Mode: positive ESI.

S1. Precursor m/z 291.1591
m/z 109.1015, intensità 4 [C8H13+ (C9H10O4 lost)]
m/z 123.0442, intensità 10 [C7H7O2+ (C10H16O2 lost)]
m/z 123.1164, intensità 6 [C9H15+ (C8H8O4 lost)]
m/z 135.1153, intensità 6
m/z 149.1328, intensità 8 [C11H17+ (C6H6O4 lost)]
m/z 153.1278, intensità 6 [C10H17O+ (C7H6O3 lost)]
m/z 163.1496, intensità 4
m/z 177.1631, intensità 6 [C13H21+ (C4H2O4 lost)]
m/z 187.1050, intensità 7
m/z 217.1602, intensità 5 [C15H21O+ (C2H2O3 lost)]
m/z 217.1898, intensità 4
m/z 227.1423, intensità 18 [C16H19O+ (CH2O2 + H2O lost)]
m/z 245.1539, intensità 100 [C16H21O2+ (CH2O2 lost)]
m/z 273.1555, intensità 12
m/z 273.1854, intensità 8
m/z 273.2433, intensità 3
m/z 273.2628, intensità 10
m/z 291.1594, intensità 81 [precursor]
Ion C17H23O4+, likely [M+H]+ of C17H22O4; structure open. RT 1009 s.

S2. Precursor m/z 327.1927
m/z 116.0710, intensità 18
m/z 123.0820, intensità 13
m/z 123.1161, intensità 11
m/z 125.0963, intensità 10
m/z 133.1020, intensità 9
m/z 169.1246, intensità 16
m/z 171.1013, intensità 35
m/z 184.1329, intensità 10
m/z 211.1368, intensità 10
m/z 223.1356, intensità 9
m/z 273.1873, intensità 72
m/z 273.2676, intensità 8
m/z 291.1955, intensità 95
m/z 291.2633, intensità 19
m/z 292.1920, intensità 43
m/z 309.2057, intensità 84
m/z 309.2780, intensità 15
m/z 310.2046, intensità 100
Best ion formula, uncertain: C19H28NaO3+. Much of the strong signal is not assigned to this ion. RT 1009 s.

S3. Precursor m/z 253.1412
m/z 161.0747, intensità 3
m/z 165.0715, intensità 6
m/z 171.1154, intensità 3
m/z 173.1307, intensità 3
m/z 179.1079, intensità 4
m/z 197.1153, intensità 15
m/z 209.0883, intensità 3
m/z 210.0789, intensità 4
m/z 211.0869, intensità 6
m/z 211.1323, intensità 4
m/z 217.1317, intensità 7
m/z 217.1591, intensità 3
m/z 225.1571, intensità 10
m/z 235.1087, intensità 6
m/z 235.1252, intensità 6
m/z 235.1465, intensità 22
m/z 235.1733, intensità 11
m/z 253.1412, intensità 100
Ion formula C12H22NaO4+; adduct and structure open. Another ion of the same compound would help confirm this. RT 1007 s.

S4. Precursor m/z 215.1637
m/z 71.0506, intensità 10
m/z 95.0887, intensità 11
m/z 109.1016, intensità 10 [C8H13+ (C4H10O3 lost)]
m/z 123.0782, intensità 10
m/z 127.0083, intensità 10
m/z 127.1126, intensità 100 [C8H15O+ (C4H8O2 lost)]
m/z 137.1305, intensità 28
m/z 143.1056, intensità 11 [C8H15O2+ (C4H8O lost)]
m/z 151.1492, intensità 17 [C11H19+ (CH2O2 + H2O lost)]
m/z 155.1021, intensità 10
m/z 155.1423, intensità 88 [C10H19O+ (C2H4O2 lost)]
m/z 157.0355, intensità 34
m/z 179.1130, intensità 12
m/z 187.0822, intensità 13
m/z 197.0674, intensità 16
m/z 197.0923, intensità 16
m/z 197.1129, intensità 11
m/z 197.1551, intensità 27 [C12H21O2+ (H2O lost)]
Ion C12H23O3+, likely [M+H]+ of C12H22O3; structure open. RT 1005 s.

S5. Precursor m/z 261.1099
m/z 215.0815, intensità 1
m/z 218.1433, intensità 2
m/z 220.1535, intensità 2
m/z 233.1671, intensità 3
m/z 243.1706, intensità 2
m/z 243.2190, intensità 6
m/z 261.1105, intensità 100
Best ion formula, uncertain: C13H18NaO4+. Another ion of the same compound would help confirm this. RT 1007 s.

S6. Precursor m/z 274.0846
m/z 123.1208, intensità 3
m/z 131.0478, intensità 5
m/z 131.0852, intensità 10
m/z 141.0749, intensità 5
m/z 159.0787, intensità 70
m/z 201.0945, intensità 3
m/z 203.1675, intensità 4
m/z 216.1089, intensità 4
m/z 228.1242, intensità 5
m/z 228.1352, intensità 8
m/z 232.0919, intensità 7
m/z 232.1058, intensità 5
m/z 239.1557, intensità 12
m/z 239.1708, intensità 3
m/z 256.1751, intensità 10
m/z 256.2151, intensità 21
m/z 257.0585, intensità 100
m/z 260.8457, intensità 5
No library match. Candidate ion formulas, none certain: C10H16N3O4S+, score 0.60. The first would be C10H15N3O4S as [M+H]+. Neutral losses: NH3 to 257.0585. Fragments with one fitting formula: 131.0852 C10H11+. RT 1006 s.

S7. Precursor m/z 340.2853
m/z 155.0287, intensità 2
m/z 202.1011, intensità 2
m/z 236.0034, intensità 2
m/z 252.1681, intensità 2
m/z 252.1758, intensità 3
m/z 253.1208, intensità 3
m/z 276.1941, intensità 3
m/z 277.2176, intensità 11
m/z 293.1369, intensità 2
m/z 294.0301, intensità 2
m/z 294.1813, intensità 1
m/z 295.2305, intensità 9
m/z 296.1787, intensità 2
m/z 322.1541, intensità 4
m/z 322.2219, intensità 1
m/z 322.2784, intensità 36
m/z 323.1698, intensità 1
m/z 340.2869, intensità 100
Best ion formula, uncertain: C20H38NO3+. A better scan would help confirm this. RT 1005 s.

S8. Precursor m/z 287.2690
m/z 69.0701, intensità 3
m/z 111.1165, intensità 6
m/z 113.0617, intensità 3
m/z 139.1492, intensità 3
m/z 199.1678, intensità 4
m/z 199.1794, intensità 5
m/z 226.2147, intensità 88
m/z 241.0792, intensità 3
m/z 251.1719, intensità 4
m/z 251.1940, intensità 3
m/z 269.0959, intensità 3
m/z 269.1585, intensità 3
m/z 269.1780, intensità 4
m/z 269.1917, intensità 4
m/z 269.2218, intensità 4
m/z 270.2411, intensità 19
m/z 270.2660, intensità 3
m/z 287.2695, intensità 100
Ion formula C16H35N2O2+; adduct and structure open. A better scan would help confirm this. RT 1009 s.

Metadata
MS platform: TripleTOF 5600
Sample: run type: pooled QC; method: TripleTOF 5600+ positive, Phenyl-Hexyl nanoLC
Study: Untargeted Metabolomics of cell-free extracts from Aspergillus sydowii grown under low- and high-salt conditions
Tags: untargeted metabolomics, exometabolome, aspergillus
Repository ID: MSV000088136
